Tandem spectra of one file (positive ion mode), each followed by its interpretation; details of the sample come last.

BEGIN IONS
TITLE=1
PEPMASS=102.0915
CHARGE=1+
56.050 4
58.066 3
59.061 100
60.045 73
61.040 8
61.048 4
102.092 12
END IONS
Composition C5H12NO+; not identified further. Much of the strong signal is not assigned to this ion. RT 5.9 min.

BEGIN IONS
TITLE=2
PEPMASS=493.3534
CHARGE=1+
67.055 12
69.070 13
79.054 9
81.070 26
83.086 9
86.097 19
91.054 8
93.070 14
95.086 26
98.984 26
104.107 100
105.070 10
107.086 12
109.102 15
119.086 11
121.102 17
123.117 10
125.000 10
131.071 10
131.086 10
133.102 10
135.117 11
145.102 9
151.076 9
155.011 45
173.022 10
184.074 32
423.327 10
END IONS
Small ions: 145.102 C11H13+, 135.117 C10H15+, 133.102 C10H13+, 131.086 C10H11+, 131.071 C6H11O3+, 123.117 C9H15+, 121.102 C9H13+, 119.086 C9H11+, 109.102 C8H13+, 107.086 C8H11+, 105.070 C8H9+, 104.107 C5H14NO+, 95.086 C7H11+, 93.070 C7H9+, 91.054 C7H7+, 86.097 C5H12N+, 83.086 C6H11+, 81.070 C6H9+, 79.054 C6H7+, 69.070 C5H9+, 67.055 C5H7+. Commonly read as 104.107 (choline), though other structures fit. RT 5.1 min.

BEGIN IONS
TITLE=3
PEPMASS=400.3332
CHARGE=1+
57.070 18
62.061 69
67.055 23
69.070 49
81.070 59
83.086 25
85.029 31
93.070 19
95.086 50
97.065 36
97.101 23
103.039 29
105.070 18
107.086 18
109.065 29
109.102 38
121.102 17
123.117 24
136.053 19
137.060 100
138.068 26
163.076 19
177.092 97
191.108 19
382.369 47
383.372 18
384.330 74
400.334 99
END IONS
Small ions: 137.060 C8H9O2+, 123.117 C9H15+, 121.102 C9H13+, 109.102 C8H13+, 109.065 C7H9O+, 107.086 C8H11+, 105.070 C8H9+, 103.039 C4H7O3+, 97.101 C7H13+, 97.065 C6H9O+, 95.086 C7H11+, 93.070 C7H9+, 85.029 C4H5O2+, 83.086 C6H11+, 81.070 C6H9+, 69.070 C5H9+, 67.055 C5H7+, 62.061 C2H8NO+, 57.070 C4H9+. RT 5.8 min.

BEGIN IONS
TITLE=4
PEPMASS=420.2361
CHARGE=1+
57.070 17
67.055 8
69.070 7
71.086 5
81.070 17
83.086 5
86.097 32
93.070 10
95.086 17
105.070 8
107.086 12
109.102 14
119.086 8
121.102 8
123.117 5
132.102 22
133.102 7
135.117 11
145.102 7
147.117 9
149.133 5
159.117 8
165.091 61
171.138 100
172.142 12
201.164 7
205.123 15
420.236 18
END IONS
Best ion formula, uncertain: C21H35NNaO6+. Another ion of the same compound would help confirm this. Estimated probability 0.89. RT 5.7 min.
Peak formulas, by exact mass: 420.236: precursor | 205.123: C13H17O2+ | 201.164: C15H21+ | 171.138: C10H19O2+ | 165.091: C10H13O2+ | 159.117: C12H15+ | 149.133: C11H17+ | 147.117: C11H15+ | 145.102: C11H13+ | 135.117: C10H15+ | 133.102: C10H13+ | 132.102: C6H14NO2+ | 123.117: C9H15+ | 121.102: C9H13+ | 119.086: C9H11+ | 109.102: C8H13+ | 107.086: C8H11+ | 105.070: C8H9+ | 95.086: C7H11+ | 93.070: C7H9+ | 86.097: C5H12N+ | 83.086: C6H11+ | 81.070: C6H9+ | 71.086: C5H11+ | 69.070: C5H9+ | 67.055: C5H7+ | 57.070: C4H9+

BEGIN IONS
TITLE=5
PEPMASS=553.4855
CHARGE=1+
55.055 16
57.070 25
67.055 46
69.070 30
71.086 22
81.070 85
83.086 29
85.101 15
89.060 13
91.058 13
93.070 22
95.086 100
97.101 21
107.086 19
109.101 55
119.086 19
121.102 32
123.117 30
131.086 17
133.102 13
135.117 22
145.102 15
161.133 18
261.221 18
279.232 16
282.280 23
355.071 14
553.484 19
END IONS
Best ion formula, uncertain: C34H65O5+. RT 6.0 min.
Peak formulas, by exact mass: 553.484: precursor | 279.232: C18H31O2+ | 261.221: C18H29O+ | 161.133: C12H17+ | 145.102: C11H13+ | 135.117: C10H15+ | 133.102: C10H13+ | 131.086: C10H11+ | 123.117: C9H15+ | 121.102: C9H13+ | 119.086: C9H11+ | 109.101: C8H13+ | 107.086: C8H11+ | 97.101: C7H13+ | 95.086: C7H11+ | 93.070: C7H9+ | 85.101: C6H13+ | 83.086: C6H11+ | 81.070: C6H9+ | 71.086: C5H11+ | 69.070: C5H9+ | 67.055: C5H7+ | 57.070: C4H9+ | 55.055: C4H7+

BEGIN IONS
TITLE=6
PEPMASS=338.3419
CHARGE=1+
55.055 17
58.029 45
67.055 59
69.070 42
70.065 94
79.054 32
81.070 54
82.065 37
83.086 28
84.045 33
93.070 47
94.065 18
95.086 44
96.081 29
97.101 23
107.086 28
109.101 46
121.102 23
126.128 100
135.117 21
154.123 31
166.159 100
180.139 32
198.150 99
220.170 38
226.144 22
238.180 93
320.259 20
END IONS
Likely formula C22H43NO ([M+H]+, ion C22H44NO+). Estimated probability 0.76. RT 5.6 min.
Peak formulas, by exact mass: 166.159: C11H20N+ | 154.123: C9H16NO+ | 135.117: C10H15+ | 126.128: C8H16N+ | 121.102: C9H13+ | 109.101: C8H13+ | 107.086: C8H11+ | 97.101: C7H13+ | 96.081: C6H10N+ | 95.086: C7H11+ | 94.065: C6H8N+ | 93.070: C7H9+ | 84.045: C4H6NO+ | 83.086: C6H11+ | 82.065: C5H8N+ | 81.070: C6H9+ | 79.054: C6H7+ | 70.065: C4H8N+ | 69.070: C5H9+ | 67.055: C5H7+ | 58.029: C2H4NO+ | 55.055: C4H7+

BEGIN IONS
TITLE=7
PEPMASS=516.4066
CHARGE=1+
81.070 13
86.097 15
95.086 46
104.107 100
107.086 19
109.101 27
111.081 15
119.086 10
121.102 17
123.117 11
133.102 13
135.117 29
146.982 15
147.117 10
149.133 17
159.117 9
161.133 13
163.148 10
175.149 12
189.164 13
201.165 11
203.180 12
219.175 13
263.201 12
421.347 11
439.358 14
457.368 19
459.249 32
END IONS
Best ion formula, uncertain: C32H54NO4+. Another ion of the same compound would help confirm this. Estimated probability 0.67. RT 5.1 min.
Peak formulas, by exact mass: 457.368: C30H49O3+ (loss of C2H5NO) | 439.358: C30H47O2+ (loss of C2H7NO2) | 421.347: C30H45O+ (loss of C2H9NO3) | 263.201: C17H27O2+ | 219.175: C15H23O+ | 203.180: C15H23+ | 201.165: C15H21+ | 189.164: C14H21+ | 175.149: C13H19+ | 163.148: C12H19+ | 161.133: C12H17+ | 159.117: C12H15+ | 149.133: C11H17+ | 147.117: C11H15+ | 135.117: C10H15+ | 133.102: C10H13+ | 123.117: C9H15+ | 121.102: C9H13+ | 119.086: C9H11+ | 111.081: C7H11O+ | 109.101: C8H13+ | 107.086: C8H11+ | 104.107: C5H14NO+ | 95.086: C7H11+ | 86.097: C5H12N+ | 81.070: C6H9+

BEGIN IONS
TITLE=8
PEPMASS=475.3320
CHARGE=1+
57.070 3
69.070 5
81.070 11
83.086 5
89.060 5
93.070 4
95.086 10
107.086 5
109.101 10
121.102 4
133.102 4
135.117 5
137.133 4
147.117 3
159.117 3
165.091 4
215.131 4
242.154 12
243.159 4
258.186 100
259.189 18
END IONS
Small ions: 109.101 C8H13+, 95.086 C7H11+, 81.070 C6H9+, 69.070 C5H9+. Formula candidates: C31H43N2O2+ 0.35. RT 5.9 min.

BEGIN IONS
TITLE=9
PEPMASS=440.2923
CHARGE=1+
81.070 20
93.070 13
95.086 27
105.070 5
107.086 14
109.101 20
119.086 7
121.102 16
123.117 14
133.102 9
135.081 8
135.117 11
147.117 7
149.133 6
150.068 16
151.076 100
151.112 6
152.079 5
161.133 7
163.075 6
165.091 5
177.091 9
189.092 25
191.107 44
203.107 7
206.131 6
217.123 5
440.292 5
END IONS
Small ions: 161.133 C12H17+, 151.112 C10H15O+, 149.133 C11H17+, 147.117 C11H15+, 135.117 C10H15+, 135.081 C9H11O+, 133.102 C10H13+, 123.117 C9H15+, 121.102 C9H13+, 119.086 C9H11+, 109.101 C8H13+, 107.086 C8H11+, 105.070 C8H9+, 95.086 C7H11+, 93.070 C7H9+, 81.070 C6H9+. Formula candidates: C24H43NO4P+ 0.33; C26H38N3O3+ 0.13. RT 5.5 min.

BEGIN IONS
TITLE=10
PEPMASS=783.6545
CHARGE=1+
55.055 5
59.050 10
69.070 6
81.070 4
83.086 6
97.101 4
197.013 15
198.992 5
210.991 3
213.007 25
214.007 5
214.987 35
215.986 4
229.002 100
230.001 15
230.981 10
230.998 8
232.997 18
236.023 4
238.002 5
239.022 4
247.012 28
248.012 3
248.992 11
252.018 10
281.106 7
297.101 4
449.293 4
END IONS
Small ions: 83.086 C6H11+, 69.070 C5H9+, 59.050 C3H7O+. RT 6.0 min.

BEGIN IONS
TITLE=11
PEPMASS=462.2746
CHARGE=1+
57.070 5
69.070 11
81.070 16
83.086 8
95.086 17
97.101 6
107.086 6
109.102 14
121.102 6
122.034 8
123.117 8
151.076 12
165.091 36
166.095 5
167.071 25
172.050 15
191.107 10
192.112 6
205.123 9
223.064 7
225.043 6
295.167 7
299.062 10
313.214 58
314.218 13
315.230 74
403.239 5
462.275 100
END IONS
Small ions: 123.117 C9H15+, 121.102 C9H13+, 109.102 C8H13+, 107.086 C8H11+, 97.101 C7H13+, 95.086 C7H11+, 83.086 C6H11+, 81.070 C6H9+, 69.070 C5H9+, 57.070 C4H9+. RT 5.6 min.

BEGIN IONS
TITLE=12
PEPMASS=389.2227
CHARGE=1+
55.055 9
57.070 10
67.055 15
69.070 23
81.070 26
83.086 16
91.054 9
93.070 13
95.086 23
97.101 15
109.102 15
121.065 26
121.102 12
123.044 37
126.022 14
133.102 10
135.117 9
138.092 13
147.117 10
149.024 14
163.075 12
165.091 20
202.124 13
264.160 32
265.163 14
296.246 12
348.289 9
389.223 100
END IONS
Small ions: 147.117 C11H15+, 138.092 C8H12NO+, 135.117 C10H15+, 133.102 C10H13+, 123.044 C7H7O2+, 121.102 C9H13+, 121.065 C8H9O+, 109.102 C8H13+, 97.101 C7H13+, 95.086 C7H11+, 93.070 C7H9+, 91.054 C7H7+, 83.086 C6H11+, 81.070 C6H9+, 69.070 C5H9+, 67.055 C5H7+, 57.070 C4H9+, 55.055 C4H7+. Commonly read as 91.054 (benzyl or tropylium), though other structures fit. Formula candidates: C17H33N4O4S+ 0.21. RT 5.5 min.

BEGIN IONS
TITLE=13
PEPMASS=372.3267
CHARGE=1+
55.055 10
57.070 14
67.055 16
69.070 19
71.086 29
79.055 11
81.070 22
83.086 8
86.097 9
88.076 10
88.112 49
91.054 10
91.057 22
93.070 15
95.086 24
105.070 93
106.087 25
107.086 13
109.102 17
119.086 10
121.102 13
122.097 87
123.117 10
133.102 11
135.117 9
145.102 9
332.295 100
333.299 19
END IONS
Likely formula C25H41NO ([M+H]+, ion C25H42NO+). Estimated probability 0.78. RT 5.7 min.
Peak formulas, by exact mass: 332.295: C22H38NO+ (loss of C3H4) | 145.102: C11H13+ | 135.117: C10H15+ | 133.102: C10H13+ | 123.117: C9H15+ | 122.097: C8H12N+ | 121.102: C9H13+ | 119.086: C9H11+ | 109.102: C8H13+ | 107.086: C8H11+ | 105.070: C8H9+ | 95.086: C7H11+ | 93.070: C7H9+ | 91.054: C7H7+ | 88.112: C5H14N+ | 88.076: C4H10NO+ | 86.097: C5H12N+ | 83.086: C6H11+ | 81.070: C6H9+ | 79.055: C6H7+ | 71.086: C5H11+ | 69.070: C5H9+ | 67.055: C5H7+ | 57.070: C4H9+ | 55.055: C4H7+

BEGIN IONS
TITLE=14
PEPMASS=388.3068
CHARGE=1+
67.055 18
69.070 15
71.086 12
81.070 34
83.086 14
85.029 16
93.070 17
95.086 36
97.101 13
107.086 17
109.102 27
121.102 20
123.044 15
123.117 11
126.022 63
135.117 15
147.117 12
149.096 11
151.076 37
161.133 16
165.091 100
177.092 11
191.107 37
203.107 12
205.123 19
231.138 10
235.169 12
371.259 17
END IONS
Best ion formula, uncertain: C21H42NO5+. Another ion of the same compound would help confirm this. Estimated probability 0.66. RT 5.2 min.
Peak formulas, by exact mass: 205.123: C13H17O2+ | 203.107: C13H15O2+ | 191.107: C12H15O2+ | 177.092: C11H13O2+ | 165.091: C10H13O2+ | 161.133: C12H17+ | 151.076: C9H11O2+ | 149.096: C10H13O+ | 147.117: C11H15+ | 135.117: C10H15+ | 123.117: C9H15+ | 123.044: C7H7O2+ | 121.102: C9H13+ | 109.102: C8H13+ | 107.086: C8H11+ | 97.101: C7H13+ | 95.086: C7H11+ | 93.070: C7H9+ | 85.029: C4H5O2+ | 83.086: C6H11+ | 81.070: C6H9+ | 71.086: C5H11+ | 69.070: C5H9+ | 67.055: C5H7+

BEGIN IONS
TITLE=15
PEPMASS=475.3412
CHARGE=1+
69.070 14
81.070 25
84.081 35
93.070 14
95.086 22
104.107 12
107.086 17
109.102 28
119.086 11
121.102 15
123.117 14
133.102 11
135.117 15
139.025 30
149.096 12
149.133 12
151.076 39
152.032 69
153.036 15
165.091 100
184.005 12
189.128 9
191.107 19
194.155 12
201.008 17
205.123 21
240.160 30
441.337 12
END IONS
Small ions: 149.133 C11H17+, 149.096 C10H13O+, 135.117 C10H15+, 133.102 C10H13+, 123.117 C9H15+, 121.102 C9H13+, 119.086 C9H11+, 109.102 C8H13+, 107.086 C8H11+, 104.107 C5H14NO+, 95.086 C7H11+, 93.070 C7H9+, 84.081 C5H10N+, 81.070 C6H9+, 69.070 C5H9+. Commonly read as 84.081 (lysine or pipecolate immonium), though other structures fit. RT 5.3 min.

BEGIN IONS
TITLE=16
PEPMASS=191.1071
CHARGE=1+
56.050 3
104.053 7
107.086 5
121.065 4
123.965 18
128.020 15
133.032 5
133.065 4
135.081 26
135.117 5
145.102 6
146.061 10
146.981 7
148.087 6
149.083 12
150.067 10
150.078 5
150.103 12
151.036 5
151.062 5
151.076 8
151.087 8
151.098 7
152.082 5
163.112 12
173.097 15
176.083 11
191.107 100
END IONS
Composition C12H15O2+; not identified further. RT 5.6 min.

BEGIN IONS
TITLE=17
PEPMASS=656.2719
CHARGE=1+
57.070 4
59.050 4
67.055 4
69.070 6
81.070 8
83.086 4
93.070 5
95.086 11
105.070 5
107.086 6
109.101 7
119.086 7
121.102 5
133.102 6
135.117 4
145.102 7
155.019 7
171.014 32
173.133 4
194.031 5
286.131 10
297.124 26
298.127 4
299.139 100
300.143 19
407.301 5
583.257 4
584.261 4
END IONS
Small ions: 145.102 C11H13+, 133.102 C10H13+, 121.102 C9H13+, 119.086 C9H11+, 109.101 C8H13+, 107.086 C8H11+, 95.086 C7H11+, 81.070 C6H9+, 69.070 C5H9+. RT 6.0 min.

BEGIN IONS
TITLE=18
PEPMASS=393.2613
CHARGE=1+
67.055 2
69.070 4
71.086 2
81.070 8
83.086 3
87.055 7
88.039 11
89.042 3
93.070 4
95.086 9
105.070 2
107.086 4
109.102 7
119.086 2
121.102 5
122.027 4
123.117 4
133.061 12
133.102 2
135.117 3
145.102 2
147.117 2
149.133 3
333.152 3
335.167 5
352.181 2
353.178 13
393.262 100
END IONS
Small ions: 149.133 C11H17+, 147.117 C11H15+, 145.102 C11H13+, 135.117 C10H15+, 133.102 C10H13+, 123.117 C9H15+, 121.102 C9H13+, 119.086 C9H11+, 109.102 C8H13+, 107.086 C8H11+, 105.070 C8H9+, 95.086 C7H11+, 93.070 C7H9+, 88.039 C3H6NO2+, 87.055 C3H7N2O+, 83.086 C6H11+, 81.070 C6H9+, 71.086 C5H11+, 69.070 C5H9+, 67.055 C5H7+. RT 5.2 min.

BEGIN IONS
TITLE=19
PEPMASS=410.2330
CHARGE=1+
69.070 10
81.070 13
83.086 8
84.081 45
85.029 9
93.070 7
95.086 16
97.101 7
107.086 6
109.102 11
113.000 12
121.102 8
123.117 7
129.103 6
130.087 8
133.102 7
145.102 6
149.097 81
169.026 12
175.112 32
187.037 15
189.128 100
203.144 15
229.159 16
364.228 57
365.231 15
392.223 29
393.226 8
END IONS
Composition C25H32NO4+; not identified further. This scan alone may not settle the call. Estimated probability 0.96. RT 5.1 min.
Peak formulas, by exact mass: 392.223: C25H30NO3+ (loss of H2O) | 364.228: C24H30NO2+ (loss of CH2O2) | 229.159: C16H21O+ | 203.144: C14H19O+ | 189.128: C13H17O+ | 175.112: C12H15O+ | 149.097: C10H13O+ | 145.102: C11H13+ | 133.102: C10H13+ | 130.087: C6H12NO2+ | 123.117: C9H15+ | 121.102: C9H13+ | 109.102: C8H13+ | 107.086: C8H11+ | 97.101: C7H13+ | 95.086: C7H11+ | 93.070: C7H9+ | 85.029: C4H5O2+ | 84.081: C5H10N+ | 83.086: C6H11+ | 81.070: C6H9+ | 69.070: C5H9+

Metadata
Source: Mus musculus
Instrument: Q Exactive
Preparation in this study: Fecal extracts analysed by untargeted LC-MS/MS on a Q Exactive; raw data converted to mzXML and processed with GNPS and MZmine feature detection.
Sample metadata: material: feces
Project: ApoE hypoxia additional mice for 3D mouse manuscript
